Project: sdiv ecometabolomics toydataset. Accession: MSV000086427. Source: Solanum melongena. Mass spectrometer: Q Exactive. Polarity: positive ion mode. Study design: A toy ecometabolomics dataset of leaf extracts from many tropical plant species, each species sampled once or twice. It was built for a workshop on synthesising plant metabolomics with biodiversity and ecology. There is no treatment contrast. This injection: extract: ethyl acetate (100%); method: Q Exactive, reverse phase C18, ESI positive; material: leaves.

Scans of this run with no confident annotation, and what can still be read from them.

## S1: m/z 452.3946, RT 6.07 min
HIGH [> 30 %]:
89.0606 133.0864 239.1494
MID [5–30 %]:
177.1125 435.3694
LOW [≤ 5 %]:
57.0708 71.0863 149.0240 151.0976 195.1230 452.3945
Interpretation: [M+NH4]+ of C24H50O6; probably CCCCCCCCCCCCCCOCCOCCOCCOCCOCCO or a near isomer. Class: Organooxygen compounds.
Ranked candidates for C24H50O6 [M+NH4]+: CCCCCCCCCCCCCCOCCOCCOCCOCCOCCO (75%); something else (25%)
Peak assignments: 239.1494: C10H23O6+; 435.3694: C24H51O6+ (NH3 lost); 452.3945: C24H54NO6+ (precursor)

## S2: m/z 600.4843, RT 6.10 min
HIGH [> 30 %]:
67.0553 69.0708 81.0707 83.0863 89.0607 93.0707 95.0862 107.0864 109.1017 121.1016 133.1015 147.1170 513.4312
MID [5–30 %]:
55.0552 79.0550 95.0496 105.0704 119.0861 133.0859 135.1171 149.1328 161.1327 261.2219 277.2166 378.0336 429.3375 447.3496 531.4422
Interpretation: C34H66NO7+; most likely C34H62O7 as [M+NH4]+. No structure assigned.
Peak assignments: 55.0552: C4H7+; 67.0553: C5H7+; 69.0708: C5H9+; 79.0550: C6H7+; 81.0707: C6H9+; 83.0863: C6H11+; 93.0707: C7H9+; 95.0496: C6H7O+; 95.0862: C7H11+; 105.0704: C8H9+; 107.0864: C8H11+; 109.1017: C8H13+; 119.0861: C9H11+; 121.1016: C9H13+; 133.1015: C10H13+; 135.1171: C10H15+; 147.1170: C11H15+; 149.1328: C11H17+; 161.1327: C12H17+; 261.2219: C18H29O+; 277.2166: C18H29O2+

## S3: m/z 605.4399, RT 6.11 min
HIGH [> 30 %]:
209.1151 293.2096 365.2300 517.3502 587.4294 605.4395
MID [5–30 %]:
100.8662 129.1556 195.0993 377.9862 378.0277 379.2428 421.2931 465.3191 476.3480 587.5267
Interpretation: C34H62NaO7+; most likely C34H62O7 as [M+Na]+. No structure assigned. Another ion of the same compound would help confirm this.
Peak assignments: 195.0993: C9H16NaO3+; 209.1151: C10H18NaO3+; 293.2096: C16H30NaO3+; 365.2300: C19H34NaO5+; 421.2931: C23H42NaO5+; 465.3191: C25H46NaO6+; 517.3502: C29H50NaO6+ (C5H12O lost); 587.4294: C34H60NaO6+ (H2O lost); 605.4395: C34H62NaO7+ (precursor)

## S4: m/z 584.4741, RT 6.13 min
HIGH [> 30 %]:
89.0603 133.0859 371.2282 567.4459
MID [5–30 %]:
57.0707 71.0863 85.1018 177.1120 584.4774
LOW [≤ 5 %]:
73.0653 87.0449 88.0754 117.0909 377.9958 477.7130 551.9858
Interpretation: [M+NH4]+ of C30H62O9; probably CCCCCCCCCCCCCCOCCOCCOCCOCCOCCOCCOCCOCCO or a near isomer. Class: Organooxygen compounds.
Ranked candidates for C30H62O9 [M+NH4]+: CCCCCCCCCCCCCCOCCOCCOCCOCCOCCOCCOCCOCCO (71%); something else (29%)
Peak assignments: 57.0707: C4H9+; 71.0863: C5H11+; 85.1018: C6H13+; 87.0449: C4H7O2+; 89.0603: C4H9O2+; 133.0859: C6H13O3+; 177.1120: C8H17O4+; 371.2282: C16H35O9+; 584.4774: C30H66NO9+ (precursor)

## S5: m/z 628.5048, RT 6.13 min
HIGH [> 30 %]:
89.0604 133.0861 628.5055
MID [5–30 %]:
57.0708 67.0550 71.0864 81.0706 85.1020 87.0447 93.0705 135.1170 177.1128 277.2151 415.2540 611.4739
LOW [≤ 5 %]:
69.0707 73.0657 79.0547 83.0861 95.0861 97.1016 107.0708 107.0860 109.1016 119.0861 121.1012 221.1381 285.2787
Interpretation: Fragments with one fitting formula: 135.1170 C10H15+, 93.0705 C7H9+, 89.0604 C4H9O2+, 87.0447 C4H7O2+, 85.1020 C6H13+, 81.0706 C6H9+, 71.0864 C5H11+, 67.0550 C5H7+. Commonly read as 89.0604 (polyethylene glycol unit), though other structures fit. Formula: undetermined. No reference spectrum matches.

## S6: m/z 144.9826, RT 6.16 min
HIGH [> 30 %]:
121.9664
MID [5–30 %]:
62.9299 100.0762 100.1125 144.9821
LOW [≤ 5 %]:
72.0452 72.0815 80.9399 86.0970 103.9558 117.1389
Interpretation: Formula: undetermined. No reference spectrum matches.

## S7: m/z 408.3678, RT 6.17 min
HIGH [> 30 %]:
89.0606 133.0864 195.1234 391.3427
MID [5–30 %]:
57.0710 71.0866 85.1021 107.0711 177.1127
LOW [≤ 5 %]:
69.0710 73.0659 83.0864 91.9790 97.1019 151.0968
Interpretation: Tentatively 2-[2-[2-(2-tetradecoxyethoxy)ethoxy]ethoxy]ethanol, CCCCCCCCCCCCCCOCCOCCOCCOCCO or a related isomer (C22H46O5, [M+NH4]+). Class: Organooxygen compounds.
Ranked candidates for C22H46O5 [M+NH4]+: 2-[2-[2-(2-tetradecoxyethoxy)ethoxy]ethoxy]ethanol, CCCCCCCCCCCCCCOCCOCCOCCOCCO (69%); something else (31%)
Peak assignments: 57.0710: C4H9+; 71.0866: C5H11+; 85.1021: C6H13+; 107.0711: C4H11O3+; 151.0968: C6H15O4+; 195.1234: C8H19O5+; 391.3427: C22H47O5+ (NH3 lost)

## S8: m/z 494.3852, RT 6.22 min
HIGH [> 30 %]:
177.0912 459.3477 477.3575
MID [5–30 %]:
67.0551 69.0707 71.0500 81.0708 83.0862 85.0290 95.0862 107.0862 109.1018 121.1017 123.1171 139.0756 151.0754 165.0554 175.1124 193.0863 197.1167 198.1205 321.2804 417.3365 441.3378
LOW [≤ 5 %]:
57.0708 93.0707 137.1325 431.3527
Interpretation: Tentative composition C29H52NO5+.
Peak assignments: 57.0708: C4H9+; 67.0551: C5H7+; 69.0707: C5H9+; 71.0500: C4H7O+; 81.0708: C6H9+; 83.0862: C6H11+; 85.0290: C4H5O2+; 93.0707: C7H9+; 95.0862: C7H11+; 107.0862: C8H11+; 109.1018: C8H13+; 121.1017: C9H13+; 123.1171: C9H15+; 137.1325: C10H17+; 139.0756: C8H11O2+; 151.0754: C9H11O2+; 165.0554: C9H9O3+; 175.1124: C12H15O+; 177.0912: C11H13O2+; 193.0863: C11H13O3+; 321.2804: C21H37O2+; 417.3365: C27H45O3+ (C2H7NO2 lost); 431.3527: C28H47O3+ (CH5NO2 lost); 441.3378: C29H45O3+ (2 H2O + NH3 lost); 459.3477: C29H47O4+ (H2O + NH3 lost); 477.3575: C29H49O5+ (NH3 lost)

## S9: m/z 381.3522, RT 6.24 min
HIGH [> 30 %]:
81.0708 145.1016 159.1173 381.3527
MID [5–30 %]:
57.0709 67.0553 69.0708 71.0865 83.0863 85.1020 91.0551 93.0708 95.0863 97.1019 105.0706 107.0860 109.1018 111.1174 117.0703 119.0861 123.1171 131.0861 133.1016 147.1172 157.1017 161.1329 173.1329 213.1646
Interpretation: C28H45+; most likely C28H48O2 as [M+H-2H2O]+. No structure assigned. Class: Steroids and steroid derivatives.
Ranked candidates for C28H48O2 [M+H-2H2O]+: CC(C)C(C)CCC(C)C1CCC2C3C(O)C=C4CC(O)CCC4(C)C3CCC12C (10%); something else (90%)
Peak assignments: 57.0709: C4H9+; 67.0553: C5H7+; 69.0708: C5H9+; 71.0865: C5H11+; 81.0708: C6H9+; 83.0863: C6H11+; 85.1020: C6H13+; 91.0551: C7H7+; 93.0708: C7H9+; 95.0863: C7H11+; 97.1019: C7H13+; 105.0706: C8H9+; 107.0860: C8H11+; 109.1018: C8H13+; 111.1174: C8H15+; 117.0703: C9H9+; 119.0861: C9H11+; 123.1171: C9H15+; 131.0861: C10H11+; 133.1016: C10H13+; 145.1016: C11H13+; 147.1172: C11H15+; 157.1017: C12H13+; 159.1173: C12H15+; 161.1329: C12H17+; 173.1329: C13H17+; 213.1646: C16H21+; 381.3527: C28H45+ (precursor)

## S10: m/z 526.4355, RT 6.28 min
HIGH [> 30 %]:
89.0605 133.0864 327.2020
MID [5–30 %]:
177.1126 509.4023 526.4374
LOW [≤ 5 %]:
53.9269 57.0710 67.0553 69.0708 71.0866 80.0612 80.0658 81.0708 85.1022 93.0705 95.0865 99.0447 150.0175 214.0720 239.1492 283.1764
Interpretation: Fragments with one fitting formula: 133.0864 C6H13O3+, 89.0605 C4H9O2+. Commonly read as 133.0864 (polyethylene glycol unit), 89.0605 (polyethylene glycol unit), though other structures fit. Formula: undetermined. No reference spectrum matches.

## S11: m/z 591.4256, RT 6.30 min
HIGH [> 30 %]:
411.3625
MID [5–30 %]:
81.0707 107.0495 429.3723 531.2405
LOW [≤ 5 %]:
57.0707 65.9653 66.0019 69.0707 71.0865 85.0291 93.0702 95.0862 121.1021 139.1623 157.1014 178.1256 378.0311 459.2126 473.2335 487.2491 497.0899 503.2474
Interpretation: Tentatively CCC(CCC(C)C1CCC2C3C(=O)C=C4CC(OC5OC(CO)C(O)C(O)C5O)CCC4(C)C3CCC12C)C(C)C or a related isomer (C35H58O7, [M+H]+). Class: Steroids and steroid derivatives.
Ranked candidates for C35H58O7 [M+H]+: CCC(CCC(C)C1CCC2C3C(=O)C=C4CC(OC5OC(CO)C(O)C(O)C5O)CCC4(C)C3CCC12C)C(C)C (64%); something else (36%)
Peak assignments: 81.0707: C6H9+; 107.0495: C7H7O+; 411.3625: C29H47O+

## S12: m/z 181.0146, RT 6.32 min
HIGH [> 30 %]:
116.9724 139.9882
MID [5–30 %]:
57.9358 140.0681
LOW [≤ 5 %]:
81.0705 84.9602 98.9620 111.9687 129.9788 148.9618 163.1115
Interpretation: Likely inorganic or metal-containing ion.

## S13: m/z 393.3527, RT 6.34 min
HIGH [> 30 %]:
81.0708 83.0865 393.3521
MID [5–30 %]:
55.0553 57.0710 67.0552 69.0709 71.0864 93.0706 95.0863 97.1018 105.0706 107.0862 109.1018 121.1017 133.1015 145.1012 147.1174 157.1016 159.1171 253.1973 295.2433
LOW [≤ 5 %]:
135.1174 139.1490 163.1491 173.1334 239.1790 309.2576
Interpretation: Tentative composition C29H45+.
Ranked candidates: 7alpha-Hydroxystigmasterol, CCC(C=CC(C)C1CCC2C3C(O)C=C4CC(O)CCC4(C)C3CCC12C)C(C)C as [M+H-2H2O]+ (8%); CCC(C=CC(C)C1CCC2C3C=CC4=CC=CCC4(C)C3CCC12C)C(C)C as [M+H]+ (5%); CCC(C=CC(C)C1CCC2C3CC=C4CC(O)CC(O)C4(C)C3CCC12C)C(C)C as [M+H-2H2O]+ (5%); something else (82%)
Peak assignments: 55.0553: C4H7+; 57.0710: C4H9+; 67.0552: C5H7+; 69.0709: C5H9+; 71.0864: C5H11+; 81.0708: C6H9+; 83.0865: C6H11+; 93.0706: C7H9+; 95.0863: C7H11+; 97.1018: C7H13+; 105.0706: C8H9+; 107.0862: C8H11+; 109.1018: C8H13+; 121.1017: C9H13+; 133.1015: C10H13+; 145.1012: C11H13+; 147.1174: C11H15+; 157.1016: C12H13+; 159.1171: C12H15+; 295.2433: C22H31+ (C7H14 lost); 393.3521: C29H45+ (precursor)

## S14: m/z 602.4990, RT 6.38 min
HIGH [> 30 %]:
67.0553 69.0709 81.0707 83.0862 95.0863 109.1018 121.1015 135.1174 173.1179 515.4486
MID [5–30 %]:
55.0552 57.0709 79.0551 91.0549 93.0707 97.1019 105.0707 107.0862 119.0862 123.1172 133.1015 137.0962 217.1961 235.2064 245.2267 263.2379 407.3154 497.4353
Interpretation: Tentative composition C34H68NO7+.
Peak assignments: 55.0552: C4H7+; 57.0709: C4H9+; 67.0553: C5H7+; 69.0709: C5H9+; 79.0551: C6H7+; 81.0707: C6H9+; 83.0862: C6H11+; 91.0549: C7H7+; 93.0707: C7H9+; 95.0863: C7H11+; 97.1019: C7H13+; 105.0707: C8H9+; 107.0862: C8H11+; 109.1018: C8H13+; 119.0862: C9H11+; 121.1015: C9H13+; 123.1172: C9H15+; 133.1015: C10H13+; 135.1174: C10H15+; 137.0962: C9H13O+; 173.1179: C9H17O3+; 217.1961: C16H25+; 235.2064: C16H27O+; 245.2267: C18H29+; 263.2379: C18H31O+

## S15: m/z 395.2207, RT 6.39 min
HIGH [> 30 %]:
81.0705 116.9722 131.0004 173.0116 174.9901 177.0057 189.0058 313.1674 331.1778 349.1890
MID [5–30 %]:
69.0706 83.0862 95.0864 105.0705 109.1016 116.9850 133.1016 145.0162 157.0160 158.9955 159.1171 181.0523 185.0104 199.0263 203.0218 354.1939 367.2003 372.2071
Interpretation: Fragments with one fitting formula: 159.1171 C12H15+, 133.1016 C10H13+, 109.1016 C8H13+, 105.0705 C8H9+, 95.0864 C7H11+, 83.0862 C6H11+, 81.0705 C6H9+, 69.0706 C5H9+. Formula: undetermined. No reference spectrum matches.

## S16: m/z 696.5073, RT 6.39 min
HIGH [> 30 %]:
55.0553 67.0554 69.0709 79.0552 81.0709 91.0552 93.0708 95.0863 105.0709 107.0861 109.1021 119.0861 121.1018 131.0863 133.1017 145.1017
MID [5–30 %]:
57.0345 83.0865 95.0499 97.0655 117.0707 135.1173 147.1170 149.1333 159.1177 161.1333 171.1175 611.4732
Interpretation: Fragments with one fitting formula: 171.1175 C13H15+, 161.1333 C12H17+, 159.1177 C12H15+, 149.1333 C11H17+, 147.1170 C11H15+, 145.1017 C11H13+, 135.1173 C10H15+, 133.1017 C10H13+, 131.0863 C10H11+, 121.1018 C9H13+, 119.0861 C9H11+, 117.0707 C9H9+, 109.1021 C8H13+, 107.0861 C8H11+, 105.0709 C8H9+, 97.0655 C6H9O+, 95.0863 C7H11+, 95.0499 C6H7O+, 93.0708 C7H9+, 91.0552 C7H7+, 83.0865 C6H11+, 79.0552 C6H7+. Commonly read as 91.0552 (benzyl or tropylium), though other structures fit. Formula: undetermined. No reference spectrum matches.

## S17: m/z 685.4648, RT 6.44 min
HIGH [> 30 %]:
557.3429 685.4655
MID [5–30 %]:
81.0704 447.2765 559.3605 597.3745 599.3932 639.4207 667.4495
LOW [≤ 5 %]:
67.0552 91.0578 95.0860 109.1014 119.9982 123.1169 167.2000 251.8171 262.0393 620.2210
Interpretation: Fragments with one fitting formula: 123.1169 C9H15+, 109.1014 C8H13+, 95.0860 C7H11+, 81.0704 C6H9+, 67.0552 C5H7+. Formula: undetermined. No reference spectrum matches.

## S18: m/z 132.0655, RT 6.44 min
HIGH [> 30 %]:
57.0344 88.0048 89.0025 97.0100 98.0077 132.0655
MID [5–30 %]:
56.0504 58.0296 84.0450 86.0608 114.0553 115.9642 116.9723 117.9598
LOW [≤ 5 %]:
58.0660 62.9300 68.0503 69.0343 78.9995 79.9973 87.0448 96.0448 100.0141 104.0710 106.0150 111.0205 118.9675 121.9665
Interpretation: Tentative composition C5H10NO3+. Much of the strong signal is not assigned to this ion.

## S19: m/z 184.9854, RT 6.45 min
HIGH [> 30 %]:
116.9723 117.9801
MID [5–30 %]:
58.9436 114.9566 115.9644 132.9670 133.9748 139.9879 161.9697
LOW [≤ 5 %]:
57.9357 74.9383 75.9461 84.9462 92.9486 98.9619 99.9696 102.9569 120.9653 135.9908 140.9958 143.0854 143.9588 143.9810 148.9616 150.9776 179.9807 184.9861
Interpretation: Likely inorganic or metal-containing ion.
